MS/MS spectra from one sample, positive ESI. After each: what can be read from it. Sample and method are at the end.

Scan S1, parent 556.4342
89.059/999 "C4H9O2+"
71.084/764
133.085/461 "C6H13O3+"
57.069/416 "C4H9+"
87.042/211
85.099/200 "C6H13+"
117.088/140
55.054/130 "C4H7+"
253.955/102
236.112/92 "C9H18NO6+"
79.049/89
97.098/89
62.982/86
99.114/72
362.289/70
115.075/66 "C6H11O2+"
73.065/66 "C4H9O+"
131.067/65
Interpretation: [M+NH4]+ of C28H58O9; a weak lead is Octaethylene glycol monododecyl ether, CCCCCCCCCCCCOCCOCCOCCOCCOCCOCCOCCOCCO or something close to it. Likely class: Organooxygen compounds. RT 155 s.
Candidates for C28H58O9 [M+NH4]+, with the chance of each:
Octaethylene glycol monododecyl ether, CCCCCCCCCCCCOCCOCCOCCOCCOCCOCCOCCOCCO (70%)
none of these (30%)

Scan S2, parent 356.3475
70.064/999 "C4H8N+"
55.054/683 "C4H7+"
88.075/667 "C4H10NO+"
69.070/658 "C5H9+"
58.071/229
57.070/229 "C4H9+"
102.091/200 "C5H12NO+"
83.086/163 "C6H11+"
97.100/137 "C7H13+"
356.351/104 "C22H46NO2+ (precursor)"
56.057/94
338.335/85
84.090/85
106.085/64 "C4H12NO2+"
71.068/62
181.084/33
Interpretation: [M+H]+ of C22H45NO2; probably n-oleyldiethanolamine, CCCCCCCCC=CCCCCCCCCN(CCO)CCO or a near isomer. RT 158 s.
Candidates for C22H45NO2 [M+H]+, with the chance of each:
n-oleyldiethanolamine, CCCCCCCCC=CCCCCCCCCN(CCO)CCO (70%)
none of these (30%)

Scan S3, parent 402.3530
283.263/999 "C18H35O2+"
402.355/265 "C23H48NO4+ (precursor)"
284.267/190
109.098/33
Interpretation: [M]+ of C23H48NO4; a weak lead is 2-hexadecanoyloxyethyl-bis(2-hydroxyethyl)-methylazanium, CCCCCCCCCCCCCCCC(=O)OCC[N+](C)(CCO)CCO or something close to it. RT 160 s.
Candidates, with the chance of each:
2-hexadecanoyloxyethyl-bis(2-hydroxyethyl)-methylazanium, CCCCCCCCCCCCCCCC(=O)OCC[N+](C)(CCO)CCO as [M]+ (69%)
2-[2-[2-(methylamino)ethoxy]ethoxy]ethyl hexadecanoate, CCCCCCCCCCCCCCCC(=O)OCCOCCOCCNC as [M+H]+ (5%)
none of these (26%)

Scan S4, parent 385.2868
385.289/999 "C20H42NaO5+ (precursor)"
107.050/182 "C7H7O+"
175.132/61 "C9H19O3+"
57.032/59
325.316/40
Interpretation: [M+Na]+ of C20H42O5; a weak lead is 3,6,9,12-Tetraoxatetracosan-1-ol, CCCCCCCCCCCCOCCOCCOCCOCCO or something close to it. Likely class: Organooxygen compounds. This ion alone may not settle the call. RT 160 s.

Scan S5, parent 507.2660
507.270/999 "C29H40NaO6+ (precursor)"
99.117/76 "C7H15+"
117.090/57 "C6H13O2+"
71.085/52 "C5H11+"
255.230/46 "C16H31O2+"
89.059/45
90.061/41
180.101/37
492.297/37
359.185/33
269.182/32
57.031/29
493.324/26
133.085/24
327.203/21
103.074/21 "C5H11O2+"
319.150/18
426.269/18
Interpretation: [M+Na]+ of C29H40O6, probably CCCc1ccc(C2OC(C(O)CO)C3OC(c4ccc(CCC)cc4)OC(CCC)C3O2)cc1. A better scan would help confirm this. RT 161 s.
Candidates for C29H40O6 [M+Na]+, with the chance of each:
CCCc1ccc(C2OC(C(O)CO)C3OC(c4ccc(CCC)cc4)OC(CCC)C3O2)cc1 (75%)
none of these (25%)

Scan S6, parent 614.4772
89.059/999 "C4H9O2+"
133.086/882 "C6H13O3+"
415.250/518 "C18H39O10+"
134.091/350
177.112/331 "C8H17O4+"
597.458/259 "C31H65O10+"
117.089/243
87.044/229 "C4H7O2+"
614.481/228 "C31H68NO10+ (precursor)"
57.069/218 "C4H9+"
598.463/205
59.048/200 "C3H7O+"
99.114/183
315.285/152
508.275/144
341.129/135
271.260/128 "C17H35O2+"
222.139/126
Interpretation: Likely formula C31H64O10 ([M+NH4]+, ion C31H68NO10+). RT 161 s.
Candidates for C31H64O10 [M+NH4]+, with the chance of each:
CCCCCCCCCCCCCOCCOCCOCCOCCOCCOCCOCCOCCOCCO (48%)
none of these (52%)

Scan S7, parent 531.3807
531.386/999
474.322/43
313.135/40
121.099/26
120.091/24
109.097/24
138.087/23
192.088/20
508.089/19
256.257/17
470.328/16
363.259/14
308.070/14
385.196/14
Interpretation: Composition C27H56NaO8+; not identified further. This ion alone may not settle the call. RT 163 s.

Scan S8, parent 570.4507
89.059/999 "C4H9O2+"
59.049/978 "C3H7O+"
73.064/368 "C4H9O+"
149.099/343
65.036/332
103.074/172 "C5H11O2+"
71.084/171 "C5H11+"
275.118/163
383.169/143
145.060/126
105.032/91 "C7H5O+"
167.078/90
309.289/79
215.089/77 "C10H15O5+"
455.251/54
250.221/39
Interpretation: Tentative composition C29H64NO9+. A better scan would help confirm this. RT 163 s.
Candidates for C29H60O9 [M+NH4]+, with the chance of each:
CCCCCCCCCCCCCOCCOCCOCCOCCOCCOCCOCCOCCO (12%)
none of these (88%)

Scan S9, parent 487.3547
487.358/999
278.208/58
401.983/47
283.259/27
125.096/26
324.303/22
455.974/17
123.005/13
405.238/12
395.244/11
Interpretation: Tentative composition C25H52NaO7+. This ion alone may not settle the call. RT 164 s.

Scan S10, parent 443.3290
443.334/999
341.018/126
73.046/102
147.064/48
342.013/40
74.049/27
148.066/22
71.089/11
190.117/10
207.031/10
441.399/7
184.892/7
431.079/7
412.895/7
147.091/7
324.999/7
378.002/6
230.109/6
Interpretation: Likely siloxane background ion. A better scan would help confirm this. RT 165 s.

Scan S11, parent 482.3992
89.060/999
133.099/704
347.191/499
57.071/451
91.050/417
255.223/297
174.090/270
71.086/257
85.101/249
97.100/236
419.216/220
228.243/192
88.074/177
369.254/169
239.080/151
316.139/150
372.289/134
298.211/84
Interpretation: Tentative composition C25H56NO7+. A better scan would help confirm this. RT 165 s.

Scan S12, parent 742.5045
675.449/999 "C39H63O9+"
173.098/887
658.451/377 "C35H64NO10+"
101.097/319 "C6H13O+"
535.396/267 "C32H55O6+"
532.274/238 "C25H42NO11+"
676.438/227 "C38H62NO9+"
450.279/226
449.288/213 "C26H41O6+"
657.427/206 "C39H61O8+"
133.080/205
57.033/196 "C3H5O+"
659.450/195 "C39H63O8+"
250.178/194 "C15H24NO2+"
515.326/192
676.456/188 "C35H66NO11+"
89.056/177
639.448/171 "C36H63O9+"
Interpretation: Tentative composition C40H72NO11+. A better scan would help confirm this. RT 166 s.

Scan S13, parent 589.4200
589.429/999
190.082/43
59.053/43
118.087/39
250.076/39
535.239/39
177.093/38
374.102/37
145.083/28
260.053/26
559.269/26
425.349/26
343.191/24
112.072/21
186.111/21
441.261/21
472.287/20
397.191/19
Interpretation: Tentative composition C30H62NaO9+. This ion alone may not settle the call. RT 168 s.

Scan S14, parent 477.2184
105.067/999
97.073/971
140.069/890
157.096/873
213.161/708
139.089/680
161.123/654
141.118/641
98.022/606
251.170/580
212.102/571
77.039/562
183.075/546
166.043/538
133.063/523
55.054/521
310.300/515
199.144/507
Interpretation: Tentative composition C27H34NaO6+. A better scan would help confirm this. Some main peaks are unassigned, so the spectrum may be mixed. RT 170 s.

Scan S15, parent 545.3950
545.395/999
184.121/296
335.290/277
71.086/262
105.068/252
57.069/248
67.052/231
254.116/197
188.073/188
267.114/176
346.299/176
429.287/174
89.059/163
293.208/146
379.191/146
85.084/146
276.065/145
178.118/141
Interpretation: By mass alone: 89.059 C4H9O2+, 71.086 C5H11+, 57.069 C4H9+. RT 170 s.

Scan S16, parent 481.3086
481.314/999 "C25H46NaO7+ (precursor)"
421.293/430
365.280/124
422.291/109
365.257/90
309.219/79 "C22H29O+"
466.117/56
253.127/38 "C10H21O7+"
296.162/32
423.283/23
207.118/20 "C16H15+"
113.127/18
244.874/18
133.085/17
478.363/15
421.513/14
Interpretation: [M+Na]+ of C25H46O7; a weak lead is CCCCCCCCCCCCCCCC(CC(=O)OC(CO)COC(C)=O)OC(C)=O or something close to it. A better scan would help confirm this. RT 171 s.
Candidates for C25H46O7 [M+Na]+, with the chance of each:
CCCCCCCCCCCCCCCC(CC(=O)OC(CO)COC(C)=O)OC(C)=O (15%)
none of these (85%)

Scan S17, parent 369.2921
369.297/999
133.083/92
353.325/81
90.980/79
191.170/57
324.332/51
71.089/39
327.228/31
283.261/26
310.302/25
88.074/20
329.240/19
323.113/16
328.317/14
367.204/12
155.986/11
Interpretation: Likely siloxane background ion. A better scan would help confirm this. RT 173 s.

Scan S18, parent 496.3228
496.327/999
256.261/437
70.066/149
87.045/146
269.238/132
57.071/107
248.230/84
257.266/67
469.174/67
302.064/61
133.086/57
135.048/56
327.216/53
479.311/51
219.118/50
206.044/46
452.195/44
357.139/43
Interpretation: By mass alone: 87.045 C4H7O2+, 70.066 C4H8N+, 57.071 C4H9+. RT 174 s.

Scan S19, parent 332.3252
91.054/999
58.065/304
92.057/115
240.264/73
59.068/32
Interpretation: By mass alone: 91.054 C7H7+, 58.065 C3H8N+. Formula candidates: C18H42N3O2+ (69% of fragment height). RT 175 s.

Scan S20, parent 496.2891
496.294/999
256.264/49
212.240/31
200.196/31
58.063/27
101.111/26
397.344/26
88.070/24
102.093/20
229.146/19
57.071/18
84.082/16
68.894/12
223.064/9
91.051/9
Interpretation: Tentative composition C28H44NNaO3P+. This ion alone may not settle the call. RT 177 s.

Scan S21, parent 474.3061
362.187/999 "C20H29NO3P+"
418.249/555 "C24H37NO3P+"
363.191/218
419.254/170
474.310/153 "C28H45NO3P+ (precursor)"
306.125/132 "C16H21NO3P+"
250.061/49 "C12H13NO3P+"
57.070/45 "C4H9+"
420.256/33
Interpretation: Tentative composition C28H45NO3P+. RT 177 s.
Candidates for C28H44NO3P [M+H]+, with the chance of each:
CC(C)(C)c1ccc(OP(N)(=O)Oc2ccc(C(C)(C)C)cc2C(C)(C)C)c(C(C)(C)C)c1 (in silico) (13%)
none of these (87%)

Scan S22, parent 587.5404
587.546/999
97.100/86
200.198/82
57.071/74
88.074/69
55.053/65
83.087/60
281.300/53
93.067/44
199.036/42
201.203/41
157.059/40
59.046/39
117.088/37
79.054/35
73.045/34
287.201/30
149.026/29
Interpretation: Tentative composition C36H72N2NaO2+. This ion alone may not settle the call. RT 179 s.

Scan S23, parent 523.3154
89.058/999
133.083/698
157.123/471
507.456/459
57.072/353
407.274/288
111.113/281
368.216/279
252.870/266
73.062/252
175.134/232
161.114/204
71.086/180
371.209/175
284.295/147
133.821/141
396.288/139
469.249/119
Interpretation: By mass alone: 89.058 C4H9O2+, 71.086 C5H11+. RT 181 s.

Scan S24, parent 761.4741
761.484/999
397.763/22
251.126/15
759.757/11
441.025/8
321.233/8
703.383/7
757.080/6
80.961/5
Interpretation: Composition C41H70NaO11+; not identified further. This ion alone may not settle the call. RT 187 s.

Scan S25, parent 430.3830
430.389/999 "C25H52NO4+ (precursor)"
311.293/142 "C20H39O2+"
312.296/35
158.963/9
58.062/5
Interpretation: [M]+ of C25H52NO4; a weak lead is bis(2-hydroxyethyl)-methyl-(2-octadecanoyloxyethyl)azanium, CCCCCCCCCCCCCCCCCC(=O)OCC[N+](C)(CCO)CCO or something close to it. RT 188 s.
Candidates, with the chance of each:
bis(2-hydroxyethyl)-methyl-(2-octadecanoyloxyethyl)azanium, CCCCCCCCCCCCCCCCCC(=O)OCC[N+](C)(CCO)CCO as [M]+ (62%)
2-(2-prop-2-enoxyethoxy)ethyl octadecanoate, C=CCOCCOCCOC(=O)CCCCCCCCCCCCCCCCC as [M+NH4]+ (4%)
2-[2-[2-(methylamino)ethoxy]ethoxy]ethyl octadecanoate, CCCCCCCCCCCCCCCCCC(=O)OCCOCCOCCNC as [M+H]+ (3%)
none of these (31%)

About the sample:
Species: Antarctic bacteria
Instrument: Agilent QTOF
Preparation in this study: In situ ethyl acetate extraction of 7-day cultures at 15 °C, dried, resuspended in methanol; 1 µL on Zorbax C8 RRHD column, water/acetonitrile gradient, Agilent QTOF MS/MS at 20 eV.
Treatment: sodium nitroprusside (SNP)
Dataset: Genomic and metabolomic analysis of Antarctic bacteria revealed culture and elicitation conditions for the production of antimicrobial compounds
Keywords: Metabolome, Antarctic, Bacteria
